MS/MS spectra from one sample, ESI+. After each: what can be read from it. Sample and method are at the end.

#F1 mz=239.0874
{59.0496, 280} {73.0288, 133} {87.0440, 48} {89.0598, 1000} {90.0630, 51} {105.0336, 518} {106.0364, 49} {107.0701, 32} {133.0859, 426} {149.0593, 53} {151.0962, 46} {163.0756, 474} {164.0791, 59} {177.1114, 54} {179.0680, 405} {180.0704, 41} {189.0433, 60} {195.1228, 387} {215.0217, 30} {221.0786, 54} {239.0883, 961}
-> Low-mass fragments fit 89.0598 C4H9O2+, 73.0288 C3H5O2+. Often a marker: 89.0598 (polyethylene glycol unit); isomers are possible. RT 0.7 min.

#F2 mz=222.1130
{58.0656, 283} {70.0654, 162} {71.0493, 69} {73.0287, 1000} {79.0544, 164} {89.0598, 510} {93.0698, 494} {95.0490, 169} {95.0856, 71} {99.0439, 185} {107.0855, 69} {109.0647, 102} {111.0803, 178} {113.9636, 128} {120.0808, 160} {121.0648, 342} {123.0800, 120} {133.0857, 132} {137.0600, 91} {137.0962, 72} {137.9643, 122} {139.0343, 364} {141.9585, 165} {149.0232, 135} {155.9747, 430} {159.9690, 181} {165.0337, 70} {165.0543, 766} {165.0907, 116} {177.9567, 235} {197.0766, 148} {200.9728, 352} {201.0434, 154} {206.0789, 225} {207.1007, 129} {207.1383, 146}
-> C12H16NO3+; most likely C12H15NO3 as [M+H]+. No structure assigned. RT 0.7 min.
Peak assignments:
m/z 58.0656 C3H8N+ (loss of C9H8O3)
m/z 70.0654 C4H8N+ (loss of C8H8O3)
m/z 71.0493 C4H7O+ (loss of C8H9NO2)
m/z 73.0287 C3H5O2+ (loss of C9H11NO)
m/z 79.0544 C6H7+ (loss of C6H9NO3)
m/z 93.0698 C7H9+ (loss of C5H7NO3)
m/z 95.0490 C6H7O+ (loss of C6H9NO2)
m/z 95.0856 C7H11+ (loss of C5H5NO3)
m/z 99.0439 C5H7O2+ (loss of C7H9NO)
m/z 107.0855 C8H11+ (loss of C4H5NO3)
m/z 109.0647 C7H9O+ (loss of C5H7NO2)
m/z 111.0803 C7H11O+ (loss of C5H5NO2)
m/z 120.0808 C8H10N+ (loss of C4H6O3)
m/z 121.0648 C8H9O+ (loss of C4H7NO2)
m/z 123.0800 C8H11O+ (loss of C4H5NO2)
m/z 137.0600 C8H9O2+ (loss of C4H7NO)
m/z 137.0962 C9H13O+ (loss of C3H3NO2)
m/z 149.0232 C8H5O3+ (loss of C4H11N)
m/z 165.0543 C9H9O3+ (loss of C3H7N)
m/z 165.0907 C10H13O2+ (loss of C2H3NO)

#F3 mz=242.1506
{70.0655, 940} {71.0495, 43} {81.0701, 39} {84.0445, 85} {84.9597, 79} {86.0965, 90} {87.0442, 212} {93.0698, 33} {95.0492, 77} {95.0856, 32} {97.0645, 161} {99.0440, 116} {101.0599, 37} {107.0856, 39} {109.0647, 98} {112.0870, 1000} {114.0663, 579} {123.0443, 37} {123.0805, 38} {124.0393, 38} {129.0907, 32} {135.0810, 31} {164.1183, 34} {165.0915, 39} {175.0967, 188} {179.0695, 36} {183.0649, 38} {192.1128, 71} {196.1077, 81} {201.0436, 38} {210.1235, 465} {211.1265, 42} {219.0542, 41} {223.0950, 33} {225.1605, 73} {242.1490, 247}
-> Tentative formulas, best first: C11H20N3O3+ 0.08. Mass differences fit CH4O to 210.1235. Low-mass fragments fit 87.0442 C4H7O2+, 86.0965 C5H12N+, 84.0445 C4H6NO+, 70.0655 C4H8N+. Often a marker: 70.0655 (proline immonium); isomers are possible. RT 0.7 min.

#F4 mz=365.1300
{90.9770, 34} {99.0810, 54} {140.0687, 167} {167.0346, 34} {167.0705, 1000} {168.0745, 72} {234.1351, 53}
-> Tentative formulas, best first: C12H21N4O9+ 0.10. Low-mass fragments fit 99.0810 C6H11O+. RT 0.7 min.

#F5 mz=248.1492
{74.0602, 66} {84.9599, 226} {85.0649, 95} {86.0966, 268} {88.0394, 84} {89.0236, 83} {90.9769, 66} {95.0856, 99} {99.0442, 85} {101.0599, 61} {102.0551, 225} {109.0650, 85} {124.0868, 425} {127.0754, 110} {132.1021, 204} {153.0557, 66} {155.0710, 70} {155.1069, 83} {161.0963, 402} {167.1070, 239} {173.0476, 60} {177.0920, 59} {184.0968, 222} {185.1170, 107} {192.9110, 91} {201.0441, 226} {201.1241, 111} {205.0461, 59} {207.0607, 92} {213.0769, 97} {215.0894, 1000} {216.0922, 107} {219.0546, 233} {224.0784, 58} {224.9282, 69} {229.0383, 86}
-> Tentative composition C11H22NO5+. This scan alone may not settle the call. RT 0.7 min.

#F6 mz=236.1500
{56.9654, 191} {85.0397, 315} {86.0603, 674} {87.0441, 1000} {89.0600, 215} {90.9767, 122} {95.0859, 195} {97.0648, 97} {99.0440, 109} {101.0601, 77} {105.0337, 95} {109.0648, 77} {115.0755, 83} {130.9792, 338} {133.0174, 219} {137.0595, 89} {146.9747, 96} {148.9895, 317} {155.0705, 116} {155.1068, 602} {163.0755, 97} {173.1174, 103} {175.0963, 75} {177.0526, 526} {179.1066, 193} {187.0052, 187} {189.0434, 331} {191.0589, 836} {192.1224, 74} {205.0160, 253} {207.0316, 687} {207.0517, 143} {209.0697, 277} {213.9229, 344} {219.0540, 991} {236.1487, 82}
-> Tentative composition C10H22NO5+. Some main peaks are unassigned, so the spectrum may be mixed. RT 0.7 min.

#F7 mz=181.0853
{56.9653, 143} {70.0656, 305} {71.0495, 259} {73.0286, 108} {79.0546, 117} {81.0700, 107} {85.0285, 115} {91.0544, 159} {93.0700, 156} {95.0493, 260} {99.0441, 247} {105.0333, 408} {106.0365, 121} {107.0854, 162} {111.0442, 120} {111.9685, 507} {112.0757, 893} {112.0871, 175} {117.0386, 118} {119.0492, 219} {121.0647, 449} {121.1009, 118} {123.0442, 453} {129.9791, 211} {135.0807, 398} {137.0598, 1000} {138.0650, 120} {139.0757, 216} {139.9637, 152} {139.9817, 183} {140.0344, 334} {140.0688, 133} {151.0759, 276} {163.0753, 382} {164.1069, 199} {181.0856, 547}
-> Mass differences fit H2O to 163.0753, CH2O to 151.0759, CH2O2 to 135.0807, C2H4O2 to 121.0647. Low-mass fragments fit 121.1009 C9H13+, 107.0854 C8H11+, 93.0700 C7H9+, 91.0544 C7H7+, 85.0285 C4H5O2+, 81.0700 C6H9+, 79.0546 C6H7+, 73.0286 C3H5O2+, 70.0656 C4H8N+. Often a marker: 91.0544 (benzyl or tropylium), 70.0656 (proline immonium); isomers are possible. RT 0.7 min.

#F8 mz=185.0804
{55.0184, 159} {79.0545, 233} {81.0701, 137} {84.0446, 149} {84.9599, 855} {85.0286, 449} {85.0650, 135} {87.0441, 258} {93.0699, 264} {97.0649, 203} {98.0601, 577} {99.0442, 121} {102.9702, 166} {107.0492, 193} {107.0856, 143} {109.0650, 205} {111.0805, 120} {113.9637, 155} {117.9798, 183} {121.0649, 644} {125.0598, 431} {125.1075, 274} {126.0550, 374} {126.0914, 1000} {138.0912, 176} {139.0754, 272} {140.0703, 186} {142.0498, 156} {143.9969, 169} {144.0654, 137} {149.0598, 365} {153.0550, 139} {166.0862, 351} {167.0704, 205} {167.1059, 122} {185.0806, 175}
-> Composition C9H13O4+; not identified further. RT 0.7 min.

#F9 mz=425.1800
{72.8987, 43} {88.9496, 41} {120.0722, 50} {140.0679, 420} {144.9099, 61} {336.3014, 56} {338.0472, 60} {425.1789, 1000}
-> Tentative composition C19H30NaO9+. Another ion of the same compound would help confirm this. RT 0.7 min.

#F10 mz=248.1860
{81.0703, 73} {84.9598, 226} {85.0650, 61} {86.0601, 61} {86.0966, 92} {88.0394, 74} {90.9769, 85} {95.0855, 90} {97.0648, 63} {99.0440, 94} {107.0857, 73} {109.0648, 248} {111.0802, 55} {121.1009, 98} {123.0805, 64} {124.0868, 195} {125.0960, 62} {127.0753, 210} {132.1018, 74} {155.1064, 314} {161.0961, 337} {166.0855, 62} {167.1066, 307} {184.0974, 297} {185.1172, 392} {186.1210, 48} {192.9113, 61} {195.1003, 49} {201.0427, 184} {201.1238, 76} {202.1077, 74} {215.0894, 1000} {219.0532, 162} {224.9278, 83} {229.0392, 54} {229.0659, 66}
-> C12H26NO4+; most likely C12H22O4 as [M+NH4]+. No structure assigned. Some main peaks are unassigned, so the spectrum may be mixed. RT 0.7 min.

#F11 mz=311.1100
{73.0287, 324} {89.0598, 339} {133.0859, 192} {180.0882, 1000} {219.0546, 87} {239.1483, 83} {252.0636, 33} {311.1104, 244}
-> Low-mass fragments fit 89.0598 C4H9O2+, 73.0287 C3H5O2+. Often a marker: 89.0598 (polyethylene glycol unit); isomers are possible. RT 0.7 min.

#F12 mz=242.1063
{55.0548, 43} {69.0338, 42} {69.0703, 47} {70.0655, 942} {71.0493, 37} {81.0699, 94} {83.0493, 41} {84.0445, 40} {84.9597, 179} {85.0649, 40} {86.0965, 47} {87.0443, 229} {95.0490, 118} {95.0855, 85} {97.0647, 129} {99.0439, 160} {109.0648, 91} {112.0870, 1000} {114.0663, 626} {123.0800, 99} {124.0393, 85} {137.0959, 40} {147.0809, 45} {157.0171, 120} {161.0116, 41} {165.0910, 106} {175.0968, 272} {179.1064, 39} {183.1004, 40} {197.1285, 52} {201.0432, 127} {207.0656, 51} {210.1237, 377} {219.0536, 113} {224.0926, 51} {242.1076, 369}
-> Low-mass fragments fit 95.0855 C7H11+, 81.0699 C6H9+, 70.0655 C4H8N+. Often a marker: 70.0655 (proline immonium); isomers are possible. RT 0.8 min.

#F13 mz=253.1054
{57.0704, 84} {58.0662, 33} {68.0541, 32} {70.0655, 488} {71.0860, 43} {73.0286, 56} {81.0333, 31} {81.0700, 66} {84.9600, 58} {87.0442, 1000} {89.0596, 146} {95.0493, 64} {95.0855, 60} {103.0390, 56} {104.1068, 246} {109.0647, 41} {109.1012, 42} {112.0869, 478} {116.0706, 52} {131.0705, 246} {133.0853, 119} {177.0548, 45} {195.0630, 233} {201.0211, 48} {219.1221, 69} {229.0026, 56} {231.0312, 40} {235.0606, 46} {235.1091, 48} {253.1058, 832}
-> Tentative formulas, best first: C7H18N4O4P+ 0.10. Mass differences fit C2H8NO4P to 112.0869. Low-mass fragments fit 116.0706 C5H10NO2+, 104.1068 C5H14NO+, 103.0390 C4H7O3+, 95.0855 C7H11+, 89.0596 C4H9O2+, 87.0442 C4H7O2+, 81.0700 C6H9+, 73.0286 C3H5O2+, 70.0655 C4H8N+, 57.0704 C4H9+. Often a marker: 104.1068 (choline), 70.0655 (proline immonium); isomers are possible. RT 0.8 min.

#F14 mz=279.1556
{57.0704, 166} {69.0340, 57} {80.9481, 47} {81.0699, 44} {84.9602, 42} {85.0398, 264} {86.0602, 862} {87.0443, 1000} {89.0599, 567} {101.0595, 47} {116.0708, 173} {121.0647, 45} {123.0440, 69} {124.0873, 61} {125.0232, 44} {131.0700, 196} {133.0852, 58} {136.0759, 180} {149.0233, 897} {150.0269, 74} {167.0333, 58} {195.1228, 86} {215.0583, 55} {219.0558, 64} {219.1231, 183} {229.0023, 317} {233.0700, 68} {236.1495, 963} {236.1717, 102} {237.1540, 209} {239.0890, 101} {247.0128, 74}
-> Mass differences fit HNCO to 236.1495. Low-mass fragments fit 116.0708 C5H10NO2+, 89.0599 C4H9O2+, 87.0443 C4H7O2+, 86.0602 C4H8NO+, 85.0398 C3H5N2O+, 69.0340 C4H5O+, 57.0704 C4H9+. Often a marker: 89.0599 (polyethylene glycol unit); isomers are possible. RT 0.8 min.

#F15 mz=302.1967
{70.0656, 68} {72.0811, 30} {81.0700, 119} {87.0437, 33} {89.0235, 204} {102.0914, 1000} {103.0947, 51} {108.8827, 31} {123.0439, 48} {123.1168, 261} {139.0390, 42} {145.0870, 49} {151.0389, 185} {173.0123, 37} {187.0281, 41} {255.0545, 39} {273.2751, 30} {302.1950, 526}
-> Tentatively CC1(C)CC(OC(=O)CCC(=O)O)CC(C)(C)N1CCO (C15H27NO5, [M+H]+). RT 0.8 min.
Peak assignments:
m/z 70.0656 C4H8N+
m/z 81.0700 C6H9+
m/z 89.0235 C3H5O3+
m/z 102.0914 C5H12NO+
m/z 123.0439 C7H7O2+ (loss of C8H21NO3)
m/z 123.1168 C9H15+ (loss of C6H13NO5)
m/z 139.0390 C7H7O3+ (loss of C8H21NO2)
m/z 145.0870 C7H13O3+ (loss of C8H15NO2)
m/z 151.0389 C8H7O3+ (loss of C7H21NO2)
m/z 302.1950 precursor
Structure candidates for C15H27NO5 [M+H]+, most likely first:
CC1(C)CC(OC(=O)CCC(=O)O)CC(C)(C)N1CCO 60%
CC1(C)CC(O)CC(C)(C)N1CCOC(=O)CCC(=O)O 5%
CCON1C(C)(C)CC(OC(=O)CCC(=O)O)CC1(C)C 4%
CC(O)N1C(C)(C)CC(OC(=O)CCC(=O)O)CC1(C)C 3%
other 28%

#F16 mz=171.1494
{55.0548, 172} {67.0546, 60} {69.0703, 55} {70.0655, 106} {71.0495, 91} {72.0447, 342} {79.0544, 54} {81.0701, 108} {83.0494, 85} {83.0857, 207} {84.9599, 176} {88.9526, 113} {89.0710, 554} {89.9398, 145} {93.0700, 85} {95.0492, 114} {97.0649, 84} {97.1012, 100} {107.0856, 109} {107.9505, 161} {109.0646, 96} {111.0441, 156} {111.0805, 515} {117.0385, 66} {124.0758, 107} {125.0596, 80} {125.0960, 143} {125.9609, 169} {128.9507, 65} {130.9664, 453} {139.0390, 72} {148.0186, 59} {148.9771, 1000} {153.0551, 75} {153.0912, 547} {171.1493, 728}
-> Tentative composition C9H19N2O+. Some main peaks are unassigned, so the spectrum may be mixed. RT 0.8 min.

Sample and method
Sample origin: Homo sapiens
Mass spectrometer: Q Exactive
Material: oral cavity swab
Time: day 2
Method: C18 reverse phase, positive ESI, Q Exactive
Extract: ethanol-water (9:1)
